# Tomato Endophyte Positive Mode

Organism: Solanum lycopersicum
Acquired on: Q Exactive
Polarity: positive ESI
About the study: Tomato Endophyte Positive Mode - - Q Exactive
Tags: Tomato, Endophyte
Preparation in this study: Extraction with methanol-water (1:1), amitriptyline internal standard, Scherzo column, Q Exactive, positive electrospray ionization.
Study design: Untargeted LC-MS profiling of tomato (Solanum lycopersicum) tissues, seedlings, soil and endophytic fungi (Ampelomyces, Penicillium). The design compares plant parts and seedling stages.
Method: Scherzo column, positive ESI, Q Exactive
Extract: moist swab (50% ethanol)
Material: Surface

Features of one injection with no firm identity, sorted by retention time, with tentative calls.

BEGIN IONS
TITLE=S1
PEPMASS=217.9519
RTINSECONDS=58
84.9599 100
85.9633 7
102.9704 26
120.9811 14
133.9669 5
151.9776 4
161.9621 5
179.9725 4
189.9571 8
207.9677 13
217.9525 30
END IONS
Likely inorganic or metal-containing ion. (p = 0.80)

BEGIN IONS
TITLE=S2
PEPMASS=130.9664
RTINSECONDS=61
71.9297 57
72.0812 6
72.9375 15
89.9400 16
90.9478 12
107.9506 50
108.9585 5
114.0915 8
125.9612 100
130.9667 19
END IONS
Likely inorganic or metal-containing ion. (p = 0.80)

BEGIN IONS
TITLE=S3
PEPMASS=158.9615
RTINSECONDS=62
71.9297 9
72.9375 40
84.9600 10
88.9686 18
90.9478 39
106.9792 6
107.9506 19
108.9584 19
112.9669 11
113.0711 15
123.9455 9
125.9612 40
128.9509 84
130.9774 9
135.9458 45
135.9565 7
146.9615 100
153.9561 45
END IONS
Likely inorganic or metal-containing ion. (p = 0.80)

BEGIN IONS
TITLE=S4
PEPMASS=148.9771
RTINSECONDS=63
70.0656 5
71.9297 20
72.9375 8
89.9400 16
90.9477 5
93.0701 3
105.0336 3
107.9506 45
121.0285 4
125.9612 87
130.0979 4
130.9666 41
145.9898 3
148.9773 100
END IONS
Likely iron adduct ion: FeC2H7NO3+. (p = 0.97)

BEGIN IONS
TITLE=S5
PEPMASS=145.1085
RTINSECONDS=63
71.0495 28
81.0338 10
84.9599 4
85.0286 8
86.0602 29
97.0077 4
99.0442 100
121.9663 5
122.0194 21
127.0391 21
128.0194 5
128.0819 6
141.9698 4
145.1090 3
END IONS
Composition C5H13N4O+; not identified further.

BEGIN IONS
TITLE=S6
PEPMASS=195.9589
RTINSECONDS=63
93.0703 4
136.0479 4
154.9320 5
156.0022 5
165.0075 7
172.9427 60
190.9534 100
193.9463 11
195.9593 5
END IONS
Likely inorganic or metal-containing ion. (p = 0.80)

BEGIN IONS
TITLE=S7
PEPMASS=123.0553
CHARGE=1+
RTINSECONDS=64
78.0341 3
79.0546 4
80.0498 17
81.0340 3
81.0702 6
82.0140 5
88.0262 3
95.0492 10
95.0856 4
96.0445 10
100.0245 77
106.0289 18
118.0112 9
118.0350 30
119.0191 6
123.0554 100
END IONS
Ion formula probably C6H7N2O+.

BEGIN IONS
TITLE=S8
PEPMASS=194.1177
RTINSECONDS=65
107.0493 11 C7H7O+ (loss of C4H9NO)
135.0442 100 C8H7O2+ (loss of C3H9N)
163.9631 5
175.9346 6
184.9409 36
194.1178 96 C11H16NO2+ precursor
END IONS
Composition C11H16NO2+; not identified further. A better scan would help confirm this. (p = 0.98)

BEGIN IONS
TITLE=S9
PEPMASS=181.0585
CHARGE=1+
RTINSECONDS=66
81.0339 2 C5H5O+
85.0286 2 C4H5O2+ (loss of C2H5N2NaO)
91.0546 2
93.0700 3
97.0762 19 C5H9N2+ (loss of CHNaO3)
101.0256 2
103.0544 2
109.0285 2 C6H5O2+ (loss of H5N2NaO)
118.0027 4
119.0582 15 C5H8N2Na+ (loss of CH2O3)
121.0649 4
127.0080 3
134.9968 1
139.0076 1
149.0599 1
157.9669 2
174.9855 2
181.0588 100 C6H10N2NaO3+ precursor
END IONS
[M+Na]+ of C6H10N2O3, probably 5-hydroxyectoine, CC1=NC(C(=O)O)C(O)CN1. Likely class: Carboxylic acids and derivatives. Another ion of the same compound would help confirm this. (p = 0.86)

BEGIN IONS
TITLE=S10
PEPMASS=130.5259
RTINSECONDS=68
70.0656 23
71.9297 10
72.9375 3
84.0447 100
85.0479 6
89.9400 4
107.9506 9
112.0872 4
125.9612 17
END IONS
No formula scored well. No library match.

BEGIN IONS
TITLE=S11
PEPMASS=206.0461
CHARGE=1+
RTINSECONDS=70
72.9375 2
86.0967 24 C5H12N+
126.0894 4 C5H13NNaO+ from *OCC[N+](C)(C)C
131.9506 9
146.9726 53 C2H4NaO4S+ (loss of C3H9N)
149.9615 6
164.9830 2
206.0463 100 C5H13NNaO4S+ precursor
END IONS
[M+Na]+ of C5H13NO4S, probably choline sulfate, C[N+](C)(C)CCOS(=O)(=O)[O-]. Likely class: Organic sulfuric acids and derivatives. (p = 0.79).
Ranked candidates for C5H13NO4S [M+Na]+: 0.79 choline sulfate, C[N+](C)(C)CCOS(=O)(=O)[O-]; 0.21 none of these

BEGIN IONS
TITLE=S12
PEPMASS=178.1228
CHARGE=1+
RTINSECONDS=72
91.0544 43 C7H7+ (loss of C4H9NO)
119.0494 83 C8H7O+ (loss of C3H9N)
178.1230 100 C11H16NO+ precursor
END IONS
Composition C11H16NO+; not identified further. (p = 1.00).
Ranked candidates for C11H16NO [M]+: 0.28 trimethyl(phenacyl)azanium, C[N+](C)(C)CC(=O)c1ccccc1; 0.18 (2-formylphenyl)methyl-trimethylazanium, C[N+](C)(C)Cc1ccccc1C=O; 0.13 [(E)-2-(4-hydroxyphenyl)ethenyl]-trimethylazanium, C[N+](C)(C)C=Cc1ccc(O)cc1; 0.05 trimethyl-(4-methylbenzoyl)azanium, Cc1ccc(C(=O)[N+](C)(C)C)cc1; 0.36 none of these

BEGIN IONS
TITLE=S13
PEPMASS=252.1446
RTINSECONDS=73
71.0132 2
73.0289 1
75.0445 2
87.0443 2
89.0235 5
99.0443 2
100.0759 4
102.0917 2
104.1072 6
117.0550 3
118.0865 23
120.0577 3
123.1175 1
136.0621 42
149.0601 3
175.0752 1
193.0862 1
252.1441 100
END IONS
Ion formula probably C10H22NO6+. Another ion of the same compound would help confirm this.

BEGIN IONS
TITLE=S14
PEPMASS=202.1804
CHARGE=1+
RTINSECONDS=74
81.0701 3 C6H9+
84.0811 5 C5H10N+ tetrahydropyridinium (piperidine type)
85.0651 6 C5H9O+
100.0506 3
102.0916 68 C5H12NO+
123.1171 3 C9H15+ (loss of C2H9NO2)
128.0456 4
130.0615 11
142.0611 4
174.0517 3
184.0720 5
202.1805 100 C11H24NO2+ precursor
END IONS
[M+H]+ of C11H23NO2, probably 4-Hydroxy-1-(2-hydroxyethyl)-2,2,6,6-tetramethylpiperidine, CC1(C)CC(O)CC(C)(C)N1CCO. Likely class: Piperidines. (p = 0.75).
Ranked candidates for C11H23NO2 [M+H]+: 0.75 4-Hydroxy-1-(2-hydroxyethyl)-2,2,6,6-tetramethylpiperidine, CC1(C)CC(O)CC(C)(C)N1CCO; 0.03 1-hydroxy-2,2,6-trimethyl-6-propylpiperidin-4-ol, CCCC1(C)CC(O)CC(C)(C)N1O; 0.22 none of these

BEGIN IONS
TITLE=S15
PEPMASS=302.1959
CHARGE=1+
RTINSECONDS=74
81.0702 12 C6H9+
84.0811 8 C5H10N+
102.0916 100 C5H12NO+
123.1171 27 C9H15+
128.1073 4 C7H14NO+
145.0499 8 C6H9O4+
162.0764 4 C6H12NO4+
202.1078 16 C9H16NO4+
302.1963 71 C15H28NO5+ precursor
END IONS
[M+H]+ of C15H27NO5; a weak lead is CC1(C)CC(OC(=O)CCC(=O)O)CC(C)(C)N1CCO or something close to it. (p = 0.51).
Ranked candidates for C15H27NO5 [M+H]+: 0.30 CC1(C)CC(O)CC(C)(C)N1CCOC(=O)CCC(=O)O; 0.30 CC1(C)CC(OC(=O)CCC(=O)O)CC(C)(C)N1CCO; 0.40 none of these
